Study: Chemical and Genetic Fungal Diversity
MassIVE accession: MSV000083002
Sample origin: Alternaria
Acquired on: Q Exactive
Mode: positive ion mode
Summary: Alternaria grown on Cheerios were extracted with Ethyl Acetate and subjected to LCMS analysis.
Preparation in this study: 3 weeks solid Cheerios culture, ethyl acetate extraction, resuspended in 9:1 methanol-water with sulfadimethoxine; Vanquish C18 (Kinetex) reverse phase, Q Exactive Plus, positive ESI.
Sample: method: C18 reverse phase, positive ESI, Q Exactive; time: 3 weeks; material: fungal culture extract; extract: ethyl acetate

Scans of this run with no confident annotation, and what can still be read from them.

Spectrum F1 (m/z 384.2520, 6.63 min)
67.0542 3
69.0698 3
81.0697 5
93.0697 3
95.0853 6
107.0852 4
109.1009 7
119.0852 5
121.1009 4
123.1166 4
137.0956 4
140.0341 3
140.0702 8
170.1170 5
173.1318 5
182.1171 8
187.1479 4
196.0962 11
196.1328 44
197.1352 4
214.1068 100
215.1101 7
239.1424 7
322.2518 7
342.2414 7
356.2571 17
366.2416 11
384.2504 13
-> Best ion formula, uncertain: C24H34NO3+. This scan alone may not settle the call. Much of the strong signal is not assigned to this ion.

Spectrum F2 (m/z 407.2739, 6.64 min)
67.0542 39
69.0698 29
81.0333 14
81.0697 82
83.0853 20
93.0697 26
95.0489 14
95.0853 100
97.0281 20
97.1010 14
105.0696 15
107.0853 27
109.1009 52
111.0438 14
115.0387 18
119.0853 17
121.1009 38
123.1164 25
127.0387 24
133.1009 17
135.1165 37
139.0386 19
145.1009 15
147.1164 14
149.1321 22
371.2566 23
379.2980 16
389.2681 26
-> Fragments with one fitting formula: 149.1321 C11H17+, 147.1164 C11H15+, 145.1009 C11H13+, 139.0386 C7H7O3+, 135.1165 C10H15+, 133.1009 C10H13+, 127.0387 C6H7O3+, 123.1164 C9H15+, 119.0853 C9H11+, 115.0387 C5H7O3+, 111.0438 C6H7O2+, 109.1009 C8H13+, 107.0853 C8H11+, 105.0696 C8H9+, 97.1010 C7H13+, 97.0281 C5H5O2+, 95.0853 C7H11+, 95.0489 C6H7O+, 93.0697 C7H9+, 83.0853 C6H11+, 81.0697 C6H9+, 81.0333 C5H5O+, 69.0698 C5H9+, 67.0542 C5H7+. Formula candidates: C19H39N2O7+ (91% of fragment height).

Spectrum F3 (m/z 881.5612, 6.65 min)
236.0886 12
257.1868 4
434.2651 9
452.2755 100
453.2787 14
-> [2M+Na]+ of C26H39NO4; a weak lead is Antibiotic PF 1052, CCC(C)C1C(=O)C(=C(O)C2C3C(C)CC(C)CC3C=CC2C2(C)OC2C)C(=O)N1C or something close to it. Another ion of the same compound would help confirm this.
Assigned peaks: 236.0886 = C10H15NNaO4+; 257.1868 = C16H26NaO+; 434.2651 = C26H37NNaO3+; 452.2755 = C26H39NNaO4+

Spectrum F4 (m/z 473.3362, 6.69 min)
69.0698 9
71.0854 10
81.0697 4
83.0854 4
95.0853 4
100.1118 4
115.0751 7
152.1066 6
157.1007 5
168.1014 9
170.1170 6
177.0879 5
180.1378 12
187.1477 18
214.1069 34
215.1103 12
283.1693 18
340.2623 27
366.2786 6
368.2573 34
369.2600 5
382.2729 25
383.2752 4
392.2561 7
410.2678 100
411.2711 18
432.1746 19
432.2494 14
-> Best ion formula, uncertain: C28H45N2O4+.
Assigned peaks: 69.0698 = C5H9+; 71.0854 = C5H11+; 81.0697 = C6H9+; 83.0854 = C6H11+; 95.0853 = C7H11+; 115.0751 = C6H11O2+; 152.1066 = C9H14NO+; 157.1007 = C12H13+; 168.1014 = C9H14NO2+; 170.1170 = C9H16NO2+; 180.1378 = C11H18NO+; 187.1477 = C14H19+; 214.1069 = C10H16NO4+; 283.1693 = C19H23O2+ (loss of C9H22N2O2); 340.2623 = C23H34NO+ (loss of C5H11NO3); 366.2786 = C25H36NO+ (loss of C3H9NO3); 368.2573 = C24H34NO2+ (loss of C4H11NO2); 382.2729 = C25H36NO2+ (loss of C3H9NO2); 392.2561 = C26H34NO2+ (loss of C2H11NO2); 410.2678 = C26H36NO3+ (loss of C2H9NO)

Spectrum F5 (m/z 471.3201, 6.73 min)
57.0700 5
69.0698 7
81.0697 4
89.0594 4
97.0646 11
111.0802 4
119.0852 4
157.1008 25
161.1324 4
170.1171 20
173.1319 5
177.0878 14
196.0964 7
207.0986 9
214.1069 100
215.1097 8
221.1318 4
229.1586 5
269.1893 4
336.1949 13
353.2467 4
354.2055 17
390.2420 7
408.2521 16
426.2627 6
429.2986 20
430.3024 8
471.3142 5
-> Best ion formula, uncertain: C28H43N2O4+. Another ion of the same compound would help confirm this.
Assigned peaks: 57.0700 = C4H9+; 69.0698 = C5H9+; 81.0697 = C6H9+; 97.0646 = C6H9O+; 119.0852 = C9H11+; 157.1008 = C12H13+; 170.1171 = C9H16NO2+; 173.1319 = C13H17+; 196.0964 = C10H14NO3+; 214.1069 = C10H16NO4+; 229.1586 = C16H21O+; 269.1893 = C19H25O+; 354.2055 = C22H28NO3+ (loss of C6H15NO); 390.2420 = C26H32NO2+ (loss of C2H11NO2); 408.2521 = C26H34NO3+ (loss of C2H9NO); 426.2627 = C26H36NO4+ (loss of C2H7N); 429.2986 = C27H41O4+ (loss of CH2N2)

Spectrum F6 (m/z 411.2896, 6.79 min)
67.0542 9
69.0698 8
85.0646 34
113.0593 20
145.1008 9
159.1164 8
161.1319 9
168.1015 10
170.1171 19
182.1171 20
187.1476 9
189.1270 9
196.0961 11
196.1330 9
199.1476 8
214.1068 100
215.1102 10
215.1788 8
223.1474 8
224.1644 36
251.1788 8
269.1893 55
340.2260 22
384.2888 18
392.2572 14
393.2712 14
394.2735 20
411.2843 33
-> Composition C27H39O3+; not identified further. This scan alone may not settle the call. Much of the strong signal is not assigned to this ion.

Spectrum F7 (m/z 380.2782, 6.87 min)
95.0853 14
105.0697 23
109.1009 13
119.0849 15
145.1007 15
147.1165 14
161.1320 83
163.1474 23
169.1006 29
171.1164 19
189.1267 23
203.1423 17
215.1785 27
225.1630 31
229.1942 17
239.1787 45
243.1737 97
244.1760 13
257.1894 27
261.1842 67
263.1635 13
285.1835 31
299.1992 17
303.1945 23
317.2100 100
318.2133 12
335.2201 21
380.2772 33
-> C22H38NO4+; most likely C22H34O4 as [M+NH4]+. No structure assigned. This scan alone may not settle the call.
Assigned peaks: 95.0853 = C7H11+; 105.0697 = C8H9+; 109.1009 = C8H13+; 119.0849 = C9H11+; 145.1007 = C11H13+; 147.1165 = C11H15+; 161.1320 = C12H17+; 163.1474 = C12H19+; 169.1006 = C13H13+; 171.1164 = C13H15+; 189.1267 = C13H17O+ (loss of C9H21NO3); 203.1423 = C14H19O+ (loss of C8H19NO3); 215.1785 = C16H23+ (loss of C6H15NO4); 229.1942 = C17H25+ (loss of C5H13NO4); 261.1842 = C17H25O2+ (loss of C5H13NO2); 263.1635 = C16H23O3+ (loss of C6H15NO); 285.1835 = C19H25O2+ (loss of C3H13NO2); 299.1992 = C20H27O2+ (loss of C2H11NO2); 303.1945 = C19H27O3+ (loss of C3H11NO); 317.2100 = C20H29O3+ (loss of C2H9NO); 335.2201 = C20H31O4+ (loss of C2H7N); 380.2772 = C22H38NO4+ (precursor)

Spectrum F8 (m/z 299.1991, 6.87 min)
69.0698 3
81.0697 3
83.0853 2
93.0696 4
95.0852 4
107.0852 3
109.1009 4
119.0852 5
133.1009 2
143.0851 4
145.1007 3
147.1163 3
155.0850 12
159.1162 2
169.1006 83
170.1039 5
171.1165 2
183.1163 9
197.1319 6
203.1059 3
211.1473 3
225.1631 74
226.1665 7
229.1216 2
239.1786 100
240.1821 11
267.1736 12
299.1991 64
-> Neutral losses: CH4O to 267.1736, C2H4O2 to 239.1786. Fragments with one fitting formula: 169.1006 C13H13+, 155.0850 C12H11+. Formula candidates: C20H27O2+ (88% of fragment height).

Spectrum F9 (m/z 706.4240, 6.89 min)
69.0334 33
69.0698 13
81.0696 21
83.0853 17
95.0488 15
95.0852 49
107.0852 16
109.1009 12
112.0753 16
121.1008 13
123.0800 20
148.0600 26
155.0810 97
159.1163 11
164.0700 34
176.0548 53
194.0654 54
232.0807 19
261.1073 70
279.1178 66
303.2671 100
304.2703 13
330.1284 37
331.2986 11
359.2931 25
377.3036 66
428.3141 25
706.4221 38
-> Fragments with one fitting formula: 159.1163 C12H15+, 155.0810 C7H11N2O2+, 148.0600 C5H10NO4+, 123.0800 C8H11O+, 112.0753 C6H10NO+, 109.1009 C8H13+, 107.0852 C8H11+, 95.0852 C7H11+, 95.0488 C6H7O+, 83.0853 C6H11+, 81.0696 C6H9+, 69.0698 C5H9+, 69.0334 C4H5O+. Formula candidates: C35H61N3NaO10+ (100% of fragment height).

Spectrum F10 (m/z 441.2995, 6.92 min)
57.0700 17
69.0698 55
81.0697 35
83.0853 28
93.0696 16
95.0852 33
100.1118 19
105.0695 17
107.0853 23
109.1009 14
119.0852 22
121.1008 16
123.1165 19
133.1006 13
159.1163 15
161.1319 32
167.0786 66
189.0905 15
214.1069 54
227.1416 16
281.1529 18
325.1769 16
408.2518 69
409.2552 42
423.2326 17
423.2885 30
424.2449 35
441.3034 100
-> Neutral losses: H2O to 423.2885. Fragments with one fitting formula: 161.1319 C12H17+, 159.1163 C12H15+, 133.1006 C10H13+, 123.1165 C9H15+, 119.0852 C9H11+, 109.1009 C8H13+, 107.0853 C8H11+, 105.0695 C8H9+, 100.1118 C6H14N+, 95.0852 C7H11+, 93.0696 C7H9+, 83.0853 C6H11+, 81.0697 C6H9+, 69.0698 C5H9+, 57.0700 C4H9+.

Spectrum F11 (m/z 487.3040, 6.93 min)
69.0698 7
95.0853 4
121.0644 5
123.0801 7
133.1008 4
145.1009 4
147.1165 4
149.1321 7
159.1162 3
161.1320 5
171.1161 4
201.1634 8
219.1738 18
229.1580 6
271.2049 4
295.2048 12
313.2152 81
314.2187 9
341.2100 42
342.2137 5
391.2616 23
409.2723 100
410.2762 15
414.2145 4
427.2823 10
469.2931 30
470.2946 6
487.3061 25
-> C29H43O6+; most likely C29H42O6 as [M+H]+. No structure assigned.
Assigned peaks: 69.0698 = C5H9+; 121.0644 = C8H9O+; 123.0801 = C8H11O+; 145.1009 = C11H13+; 149.1321 = C11H17+; 161.1320 = C12H17+; 171.1161 = C13H15+; 201.1634 = C15H21+; 219.1738 = C15H23O+; 229.1580 = C16H21O+; 295.2048 = C21H27O+ (loss of C8H16O5); 313.2152 = C21H29O2+ (loss of C8H14O4); 341.2100 = C22H29O3+ (loss of C7H14O3); 391.2616 = C27H35O2+ (loss of C2H8O4); 409.2723 = C27H37O3+ (loss of C2H6O3); 427.2823 = C27H39O4+ (loss of C2H4O2); 469.2931 = C29H41O5+ (loss of H2O); 487.3061 = C29H43O6+ (precursor)

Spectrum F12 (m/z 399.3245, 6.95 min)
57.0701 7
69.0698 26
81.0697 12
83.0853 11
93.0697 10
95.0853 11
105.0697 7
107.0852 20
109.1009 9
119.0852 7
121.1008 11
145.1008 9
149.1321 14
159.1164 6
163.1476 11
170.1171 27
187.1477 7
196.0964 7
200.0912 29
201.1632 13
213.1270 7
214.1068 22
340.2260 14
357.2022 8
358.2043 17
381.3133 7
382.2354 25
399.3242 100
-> Composition C27H43O2+; not identified further.
Structure candidates for C27H44O3 [M+H-H2O]+, most likely first: Secalciferol, C=C1CCC(O)CC1=CC=C1CCCC2(C)C1CCC2C(C)CCC(O)C(C)(C)O: 0.30; Calcitriol, C=C1C(=CC=C2CCCC3(C)C2CCC3C(C)CCCC(C)(C)O)CC(O)CC1O: 0.19; Tacalcitol, C=C1C(=CC=C2CCCC3(C)C2CCC3C(C)CCC(O)C(C)C)CC(O)CC1O: 0.05; other: 0.46
Assigned peaks: 57.0701 = C4H9+; 69.0698 = C5H9+; 81.0697 = C6H9+; 83.0853 = C6H11+; 93.0697 = C7H9+; 95.0853 = C7H11+; 105.0697 = C8H9+; 107.0852 = C8H11+; 109.1009 = C8H13+; 119.0852 = C9H11+; 145.1008 = C11H13+; 149.1321 = C11H17+; 159.1164 = C12H15+; 163.1476 = C12H19+; 187.1477 = C14H19+; 201.1632 = C15H21+ (loss of C12H22O2); 213.1270 = C15H17O+ (loss of C12H26O); 381.3133 = C27H41O+ (loss of H2O); 399.3242 = C27H43O2+ (precursor)

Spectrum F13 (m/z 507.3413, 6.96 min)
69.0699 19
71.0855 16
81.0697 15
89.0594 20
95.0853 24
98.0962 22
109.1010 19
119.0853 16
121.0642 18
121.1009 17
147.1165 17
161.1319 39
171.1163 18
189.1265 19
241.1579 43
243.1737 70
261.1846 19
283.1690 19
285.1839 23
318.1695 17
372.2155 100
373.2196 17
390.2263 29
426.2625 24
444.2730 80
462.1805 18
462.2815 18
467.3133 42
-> Best ion formula, uncertain: C28H47N2O6+. Another ion of the same compound would help confirm this.
Assigned peaks: 69.0699 = C5H9+; 71.0855 = C5H11+; 81.0697 = C6H9+; 95.0853 = C7H11+; 98.0962 = C6H12N+; 109.1010 = C8H13+; 119.0853 = C9H11+; 121.0642 = C8H9O+; 147.1165 = C11H15+; 161.1319 = C12H17+; 171.1163 = C13H15+; 189.1265 = C13H17O+; 241.1579 = C17H21O+; 243.1737 = C17H23O+; 261.1846 = C17H25O2+; 285.1839 = C19H25O2+; 318.1695 = C18H24NO4+ (loss of C10H23NO2); 390.2263 = C22H32NO5+ (loss of C6H15NO); 426.2625 = C26H36NO4+ (loss of C2H11NO2); 444.2730 = C26H38NO5+ (loss of C2H9NO)

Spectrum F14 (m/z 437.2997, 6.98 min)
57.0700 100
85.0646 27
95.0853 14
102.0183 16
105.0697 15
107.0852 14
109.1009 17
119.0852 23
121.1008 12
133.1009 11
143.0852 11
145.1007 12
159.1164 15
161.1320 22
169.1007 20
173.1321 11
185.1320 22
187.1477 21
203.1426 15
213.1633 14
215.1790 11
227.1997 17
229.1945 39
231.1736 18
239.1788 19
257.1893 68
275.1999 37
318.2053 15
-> C24H41N2O5+; most likely C24H37NO5 as [M+NH4]+. No structure assigned.
Assigned peaks: 57.0700 = C4H9+; 85.0646 = C5H9O+; 95.0853 = C7H11+; 102.0183 = C3H4NO3+; 105.0697 = C8H9+; 107.0852 = C8H11+; 109.1009 = C8H13+; 119.0852 = C9H11+; 133.1009 = C10H13+; 143.0852 = C11H11+; 145.1007 = C11H13+; 159.1164 = C12H15+; 161.1320 = C12H17+; 169.1007 = C13H13+; 173.1321 = C13H17+; 185.1320 = C14H17+; 187.1477 = C14H19+; 203.1426 = C14H19O+; 213.1633 = C16H21+; 215.1790 = C16H23+; 227.1997 = C14H27O2+; 229.1945 = C17H25+; 231.1736 = C16H23O+; 239.1788 = C18H23+ (loss of C6H18N2O5); 257.1893 = C18H25O+ (loss of C6H16N2O4); 275.1999 = C18H27O2+ (loss of C6H14N2O3); 318.2053 = C19H28NO3+ (loss of C5H13NO2)

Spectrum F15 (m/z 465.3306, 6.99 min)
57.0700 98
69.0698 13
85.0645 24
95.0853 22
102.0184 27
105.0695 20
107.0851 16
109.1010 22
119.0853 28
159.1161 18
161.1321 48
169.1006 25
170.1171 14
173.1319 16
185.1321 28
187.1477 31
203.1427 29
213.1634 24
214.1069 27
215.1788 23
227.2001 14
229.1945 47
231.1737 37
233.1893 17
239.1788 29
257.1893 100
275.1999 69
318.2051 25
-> Best ion formula, uncertain: C26H45N2O5+. Another ion of the same compound would help confirm this.
Assigned peaks: 57.0700 = C4H9+; 69.0698 = C5H9+; 85.0645 = C5H9O+; 95.0853 = C7H11+; 102.0184 = C3H4NO3+; 105.0695 = C8H9+; 107.0851 = C8H11+; 109.1010 = C8H13+; 119.0853 = C9H11+; 159.1161 = C12H15+; 161.1321 = C12H17+; 169.1006 = C13H13+; 170.1171 = C9H16NO2+; 173.1319 = C13H17+; 185.1321 = C14H17+; 187.1477 = C14H19+; 203.1427 = C14H19O+; 213.1634 = C16H21+; 214.1069 = C10H16NO4+; 215.1788 = C16H23+; 227.2001 = C14H27O2+; 229.1945 = C17H25+; 231.1737 = C16H23O+; 233.1893 = C16H25O+; 239.1788 = C18H23+; 257.1893 = C18H25O+; 275.1999 = C18H27O2+ (loss of C8H18N2O3); 318.2051 = C19H28NO3+ (loss of C7H17NO2)

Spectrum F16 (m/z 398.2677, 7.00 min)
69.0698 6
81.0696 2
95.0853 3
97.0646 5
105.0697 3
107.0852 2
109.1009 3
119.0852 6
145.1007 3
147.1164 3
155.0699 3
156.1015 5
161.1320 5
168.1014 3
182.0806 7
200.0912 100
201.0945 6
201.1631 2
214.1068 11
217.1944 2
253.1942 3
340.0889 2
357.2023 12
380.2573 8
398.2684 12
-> Composition C25H36NO3+; not identified further. Another ion of the same compound would help confirm this. Much of the strong signal is not assigned to this ion.

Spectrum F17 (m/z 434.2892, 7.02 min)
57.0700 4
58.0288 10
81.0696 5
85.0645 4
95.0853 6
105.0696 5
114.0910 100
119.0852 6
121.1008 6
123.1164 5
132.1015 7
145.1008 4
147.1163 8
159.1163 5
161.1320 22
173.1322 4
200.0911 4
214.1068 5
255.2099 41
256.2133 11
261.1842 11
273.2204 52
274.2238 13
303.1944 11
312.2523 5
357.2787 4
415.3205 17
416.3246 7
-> Best ion formula, uncertain: C25H40NO5+.
Assigned peaks: 58.0288 = C2H4NO+; 81.0696 = C6H9+; 85.0645 = C5H9O+; 95.0853 = C7H11+; 105.0696 = C8H9+; 114.0910 = C6H12NO+; 119.0852 = C9H11+; 123.1164 = C9H15+; 132.1015 = C6H14NO2+; 145.1008 = C11H13+; 147.1163 = C11H15+; 159.1163 = C12H15+; 161.1320 = C12H17+; 200.0911 = C9H14NO4+; 214.1068 = C10H16NO4+; 255.2099 = C19H27+ (loss of C6H13NO5); 261.1842 = C17H25O2+ (loss of C8H15NO3); 273.2204 = C19H29O+ (loss of C6H11NO4); 303.1944 = C19H27O3+ (loss of C6H13NO2); 312.2523 = C18H34NO3+ (loss of C7H6O2); 357.2787 = C24H37O2+ (loss of CH3NO3)

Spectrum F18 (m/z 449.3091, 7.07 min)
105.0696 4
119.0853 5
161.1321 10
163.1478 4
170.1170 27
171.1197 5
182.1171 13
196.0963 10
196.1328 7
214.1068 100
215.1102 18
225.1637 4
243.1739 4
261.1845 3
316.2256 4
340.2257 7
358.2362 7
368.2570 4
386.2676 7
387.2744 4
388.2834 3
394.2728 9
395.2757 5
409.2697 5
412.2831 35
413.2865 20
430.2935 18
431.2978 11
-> Neutral losses: H2O to 431.2978. Fragments with one fitting formula: 170.1170 C9H16NO2+, 161.1321 C12H17+.

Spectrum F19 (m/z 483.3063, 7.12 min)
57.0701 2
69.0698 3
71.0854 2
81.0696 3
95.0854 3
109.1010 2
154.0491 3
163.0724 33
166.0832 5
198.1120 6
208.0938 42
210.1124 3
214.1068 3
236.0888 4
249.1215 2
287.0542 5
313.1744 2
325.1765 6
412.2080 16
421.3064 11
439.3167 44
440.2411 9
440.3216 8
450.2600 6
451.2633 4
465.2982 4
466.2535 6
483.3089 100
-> C28H44NaO5+; most likely C28H44O5 as [M+Na]+. No structure assigned. This scan alone may not settle the call.
Assigned peaks: 57.0701 = C4H9+; 69.0698 = C5H9+; 71.0854 = C5H11+; 81.0696 = C6H9+; 95.0854 = C7H11+; 109.1010 = C8H13+; 163.0724 = C8H12NaO2+; 325.1765 = C19H26NaO3+ (loss of C9H18O2); 421.3064 = C27H42NaO2+ (loss of CH2O3); 439.3167 = C27H44NaO3+ (loss of CO2); 483.3089 = C28H44NaO5+ (precursor)
